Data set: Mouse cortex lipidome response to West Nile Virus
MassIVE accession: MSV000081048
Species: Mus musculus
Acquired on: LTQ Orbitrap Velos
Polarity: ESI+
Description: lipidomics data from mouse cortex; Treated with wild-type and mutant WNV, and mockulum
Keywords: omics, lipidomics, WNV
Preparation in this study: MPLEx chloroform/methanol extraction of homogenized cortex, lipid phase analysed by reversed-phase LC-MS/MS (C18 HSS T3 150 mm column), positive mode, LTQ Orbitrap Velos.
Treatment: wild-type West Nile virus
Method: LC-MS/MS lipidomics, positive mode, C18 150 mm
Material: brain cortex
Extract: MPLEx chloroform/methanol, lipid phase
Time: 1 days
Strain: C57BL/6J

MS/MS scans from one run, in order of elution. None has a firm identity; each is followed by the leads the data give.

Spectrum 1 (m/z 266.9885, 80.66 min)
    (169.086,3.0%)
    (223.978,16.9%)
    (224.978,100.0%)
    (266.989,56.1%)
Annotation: Reads as inorganic or metal-containing ion. Estimated probability 0.80.

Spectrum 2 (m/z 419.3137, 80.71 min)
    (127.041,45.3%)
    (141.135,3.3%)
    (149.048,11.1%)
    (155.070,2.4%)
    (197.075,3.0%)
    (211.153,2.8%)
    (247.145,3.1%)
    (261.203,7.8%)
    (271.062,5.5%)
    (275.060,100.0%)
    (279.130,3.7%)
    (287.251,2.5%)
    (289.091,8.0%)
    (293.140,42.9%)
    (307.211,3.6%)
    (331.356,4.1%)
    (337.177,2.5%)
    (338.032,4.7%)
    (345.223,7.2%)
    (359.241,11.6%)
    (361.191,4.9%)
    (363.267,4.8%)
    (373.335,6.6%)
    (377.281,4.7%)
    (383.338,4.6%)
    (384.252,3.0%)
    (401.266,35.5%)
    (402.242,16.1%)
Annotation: Ion formula probably C26H43O4+. Much of the strong signal is not assigned to this ion.

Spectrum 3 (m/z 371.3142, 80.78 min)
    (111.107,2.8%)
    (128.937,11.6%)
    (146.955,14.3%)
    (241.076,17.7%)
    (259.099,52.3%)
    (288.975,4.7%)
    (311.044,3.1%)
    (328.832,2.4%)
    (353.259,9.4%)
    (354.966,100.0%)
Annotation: The ion is C22H43O4+. This scan alone may not settle the call. Much of the strong signal is not assigned to this ion.

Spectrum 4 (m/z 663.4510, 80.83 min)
    (439.203,13.8%) C26H32O4P+
    (495.265,100.0%) C30H40O4P+
    (551.328,65.5%) C34H48O4P+
    (607.390,16.2%) C38H56O4P+ (loss of C4H8)
Annotation: Likely Tris(2,4-di-tert-butylphenyl)phosphate, CC(C)(C)c1ccc(OP(=O)(Oc2ccc(C(C)(C)C)cc2C(C)(C)C)Oc2ccc(C(C)(C)C)cc2C(C)(C)C)c(C(C)(C)C)c1 (C42H63O4P, [M+H]+). Estimated probability 0.80.
Ranked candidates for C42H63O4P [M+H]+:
- Tris(2,4-di-tert-butylphenyl)phosphate, CC(C)(C)c1ccc(OP(=O)(Oc2ccc(C(C)(C)C)cc2C(C)(C)C)Oc2ccc(C(C)(C)C)cc2C(C)(C)C)c(C(C)(C)C)c1, p=80%
- tris(3,5-ditert-butylphenyl) phosphate, CC(C)(C)c1cc(OP(=O)(Oc2cc(C(C)(C)C)cc(C(C)(C)C)c2)Oc2cc(C(C)(C)C)cc(C(C)(C)C)c2)cc(C(C)(C)C)c1, p=4%
- other, p=16%

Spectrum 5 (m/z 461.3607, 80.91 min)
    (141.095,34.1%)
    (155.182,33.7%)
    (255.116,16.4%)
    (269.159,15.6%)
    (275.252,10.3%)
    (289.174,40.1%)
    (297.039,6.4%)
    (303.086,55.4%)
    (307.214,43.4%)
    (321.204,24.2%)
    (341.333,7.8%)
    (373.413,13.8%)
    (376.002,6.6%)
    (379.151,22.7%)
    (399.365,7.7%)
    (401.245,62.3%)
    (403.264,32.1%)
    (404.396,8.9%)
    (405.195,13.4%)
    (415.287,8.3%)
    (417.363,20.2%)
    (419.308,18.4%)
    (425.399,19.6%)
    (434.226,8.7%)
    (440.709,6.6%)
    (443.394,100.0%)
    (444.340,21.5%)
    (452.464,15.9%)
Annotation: Ion formula probably C29H49O4+. This scan alone may not settle the call. Much of the strong signal is not assigned to this ion.

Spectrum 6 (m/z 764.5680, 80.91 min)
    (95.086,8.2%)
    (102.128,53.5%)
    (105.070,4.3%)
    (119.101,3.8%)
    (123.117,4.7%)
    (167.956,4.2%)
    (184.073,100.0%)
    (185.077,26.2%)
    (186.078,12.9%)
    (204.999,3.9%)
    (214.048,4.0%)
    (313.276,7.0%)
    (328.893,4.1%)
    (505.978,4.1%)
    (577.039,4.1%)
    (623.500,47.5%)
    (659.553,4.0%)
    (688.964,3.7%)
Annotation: By mass alone: 102.128 C6H16N+, 95.086 C7H11+. Formula: undetermined. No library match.

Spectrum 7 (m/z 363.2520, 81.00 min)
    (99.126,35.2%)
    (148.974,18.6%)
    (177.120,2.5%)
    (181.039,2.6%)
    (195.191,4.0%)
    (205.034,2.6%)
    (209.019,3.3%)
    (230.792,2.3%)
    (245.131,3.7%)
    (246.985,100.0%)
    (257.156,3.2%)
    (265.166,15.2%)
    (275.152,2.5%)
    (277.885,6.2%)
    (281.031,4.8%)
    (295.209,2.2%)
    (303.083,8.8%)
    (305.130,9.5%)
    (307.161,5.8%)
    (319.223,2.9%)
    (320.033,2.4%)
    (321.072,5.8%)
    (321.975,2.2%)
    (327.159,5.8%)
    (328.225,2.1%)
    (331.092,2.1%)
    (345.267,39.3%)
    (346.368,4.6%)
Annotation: The ion is C22H35O4+. This scan alone may not settle the call. Much of the strong signal is not assigned to this ion.

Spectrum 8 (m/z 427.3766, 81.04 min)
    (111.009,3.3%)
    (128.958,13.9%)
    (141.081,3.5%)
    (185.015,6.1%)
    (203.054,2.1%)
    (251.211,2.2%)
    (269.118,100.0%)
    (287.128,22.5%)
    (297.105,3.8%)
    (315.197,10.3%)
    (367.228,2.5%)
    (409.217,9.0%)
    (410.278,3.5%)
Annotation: The ion is C26H51O4+. This scan alone may not settle the call. Much of the strong signal is not assigned to this ion.

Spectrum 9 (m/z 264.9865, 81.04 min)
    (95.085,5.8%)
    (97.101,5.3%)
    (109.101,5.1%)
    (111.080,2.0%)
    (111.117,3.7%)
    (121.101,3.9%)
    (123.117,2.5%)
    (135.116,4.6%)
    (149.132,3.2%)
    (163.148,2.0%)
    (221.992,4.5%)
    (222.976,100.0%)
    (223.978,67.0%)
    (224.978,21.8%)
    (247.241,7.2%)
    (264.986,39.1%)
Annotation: Precursor loses C2H2O to 222.976. Formula: undetermined. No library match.

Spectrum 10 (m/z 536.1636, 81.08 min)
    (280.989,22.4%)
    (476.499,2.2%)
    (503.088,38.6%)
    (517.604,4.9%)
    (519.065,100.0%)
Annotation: Reads as siloxane background ion. This scan alone may not settle the call. Estimated probability 0.93.

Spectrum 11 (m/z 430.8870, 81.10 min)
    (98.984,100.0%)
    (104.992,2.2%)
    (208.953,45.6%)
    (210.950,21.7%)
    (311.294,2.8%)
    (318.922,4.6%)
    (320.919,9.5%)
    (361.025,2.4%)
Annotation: Reads as inorganic or metal-containing ion. Estimated probability 0.80.

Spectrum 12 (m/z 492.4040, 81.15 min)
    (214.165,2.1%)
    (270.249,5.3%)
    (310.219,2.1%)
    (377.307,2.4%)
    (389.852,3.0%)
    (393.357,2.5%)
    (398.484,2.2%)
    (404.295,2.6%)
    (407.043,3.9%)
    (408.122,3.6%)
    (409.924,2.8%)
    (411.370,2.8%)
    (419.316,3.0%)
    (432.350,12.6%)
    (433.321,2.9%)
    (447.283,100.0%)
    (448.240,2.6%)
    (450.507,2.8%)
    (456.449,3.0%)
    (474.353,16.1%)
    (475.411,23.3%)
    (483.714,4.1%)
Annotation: Ion formula probably C30H54NO4+. This scan alone may not settle the call. Much of the strong signal is not assigned to this ion.

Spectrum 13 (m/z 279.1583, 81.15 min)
    (95.086,31.1%) C7H11+
    (97.064,10.9%) C6H9O+
    (101.891,8.1%)
    (103.073,8.7%)
    (107.085,16.3%) C8H11+
    (109.101,25.1%) C8H13+
    (121.101,28.1%) C9H13+
    (123.081,21.7%) C8H11O+
    (123.116,13.5%) C9H15+
    (125.096,12.6%) C8H13O+
    (137.096,16.6%) C9H13O+
    (149.023,100.0%) C8H5O3+
    (149.132,15.8%) C11H17+
    (151.148,9.9%) C11H19+
    (159.117,9.7%) C12H15+
    (161.133,13.4%) C12H17+
    (163.148,12.9%) C12H19+
    (177.164,13.3%) C13H21+
    (191.104,19.6%)
    (201.046,19.0%)
    (219.058,15.7%)
    (243.210,16.2%)
    (260.214,8.6%)
    (261.177,11.8%)
    (261.219,15.8%)
Annotation: Likely formula C16H22O4 ([M+H]+, ion C16H23O4+). Estimated probability 0.89.
Ranked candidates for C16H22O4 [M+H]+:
- Dibutyl phthalate, CCCCOC(=O)c1ccccc1C(=O)OCCCC, p=20%
- Diisobutyl phthalate, CC(C)COC(=O)c1ccccc1C(=O)OCC(C)C, p=8%
- 2-[(3S)-2,2,3-trimethylpentan-3-yl]oxycarbonylbenzoic acid, CCC(C)(OC(=O)c1ccccc1C(=O)O)C(C)(C)C, p=3%
- Octyl hydrogen phthalate, CCCCCCCCOC(=O)c1ccccc1C(=O)O, p=3%
- other, p=66%

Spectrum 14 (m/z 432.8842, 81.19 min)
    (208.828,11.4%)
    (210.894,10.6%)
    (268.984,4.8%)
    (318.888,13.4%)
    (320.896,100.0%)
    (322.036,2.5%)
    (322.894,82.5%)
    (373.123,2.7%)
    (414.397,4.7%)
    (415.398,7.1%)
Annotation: Reads as inorganic or metal-containing ion. This scan alone may not settle the call. Estimated probability 0.78.

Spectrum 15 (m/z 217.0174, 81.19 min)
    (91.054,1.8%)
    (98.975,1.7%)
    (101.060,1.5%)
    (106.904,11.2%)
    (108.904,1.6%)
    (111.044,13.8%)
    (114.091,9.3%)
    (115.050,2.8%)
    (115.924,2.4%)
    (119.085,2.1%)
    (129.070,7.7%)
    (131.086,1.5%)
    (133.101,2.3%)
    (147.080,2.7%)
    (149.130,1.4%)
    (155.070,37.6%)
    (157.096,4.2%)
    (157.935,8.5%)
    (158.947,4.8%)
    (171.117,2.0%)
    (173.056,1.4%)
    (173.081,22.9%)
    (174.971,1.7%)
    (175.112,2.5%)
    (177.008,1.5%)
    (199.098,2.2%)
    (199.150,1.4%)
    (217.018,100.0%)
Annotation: By mass alone: 111.044 C6H7O2+. Formula: undetermined. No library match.

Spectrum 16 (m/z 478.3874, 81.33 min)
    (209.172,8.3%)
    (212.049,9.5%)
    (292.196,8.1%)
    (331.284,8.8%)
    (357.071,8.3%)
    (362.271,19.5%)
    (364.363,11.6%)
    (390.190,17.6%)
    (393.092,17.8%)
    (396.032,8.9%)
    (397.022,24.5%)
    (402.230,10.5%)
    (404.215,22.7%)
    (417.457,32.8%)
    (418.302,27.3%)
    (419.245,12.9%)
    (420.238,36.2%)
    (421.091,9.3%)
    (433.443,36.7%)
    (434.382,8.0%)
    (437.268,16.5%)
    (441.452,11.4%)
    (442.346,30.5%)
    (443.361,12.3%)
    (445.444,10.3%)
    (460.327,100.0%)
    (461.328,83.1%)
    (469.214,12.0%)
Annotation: Ion formula probably C29H52NO4+. Much of the strong signal is not assigned to this ion.

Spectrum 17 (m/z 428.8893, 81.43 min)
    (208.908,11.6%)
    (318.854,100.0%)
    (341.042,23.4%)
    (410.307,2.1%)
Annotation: The ion is C9H16Cl6O4P+. This scan alone may not settle the call.

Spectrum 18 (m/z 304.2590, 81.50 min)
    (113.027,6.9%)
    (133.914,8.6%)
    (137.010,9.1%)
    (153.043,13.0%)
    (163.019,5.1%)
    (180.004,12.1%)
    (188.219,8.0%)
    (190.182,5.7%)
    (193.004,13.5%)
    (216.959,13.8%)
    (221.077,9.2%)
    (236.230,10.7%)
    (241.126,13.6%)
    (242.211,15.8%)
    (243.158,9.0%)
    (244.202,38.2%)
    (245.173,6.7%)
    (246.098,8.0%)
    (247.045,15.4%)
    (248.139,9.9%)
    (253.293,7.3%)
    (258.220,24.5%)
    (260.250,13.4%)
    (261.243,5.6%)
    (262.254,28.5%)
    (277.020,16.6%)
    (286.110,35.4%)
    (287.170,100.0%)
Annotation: Ion formula probably C18H35NNaO+. This ion alone may not settle the call. Much of the strong signal is not assigned to this ion.

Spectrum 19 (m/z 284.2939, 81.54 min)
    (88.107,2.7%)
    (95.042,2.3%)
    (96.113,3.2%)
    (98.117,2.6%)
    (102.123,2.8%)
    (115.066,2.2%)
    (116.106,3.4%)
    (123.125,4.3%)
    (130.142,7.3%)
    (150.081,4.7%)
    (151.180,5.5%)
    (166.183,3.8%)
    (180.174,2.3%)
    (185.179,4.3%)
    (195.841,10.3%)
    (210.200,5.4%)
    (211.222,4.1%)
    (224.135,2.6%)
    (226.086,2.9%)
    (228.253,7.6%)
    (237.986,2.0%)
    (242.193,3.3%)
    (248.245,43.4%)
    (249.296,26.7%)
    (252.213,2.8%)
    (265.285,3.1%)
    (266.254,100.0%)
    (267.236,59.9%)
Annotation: The ion is C18H38NO+. This scan alone may not settle the call. Much of the strong signal is not assigned to this ion.
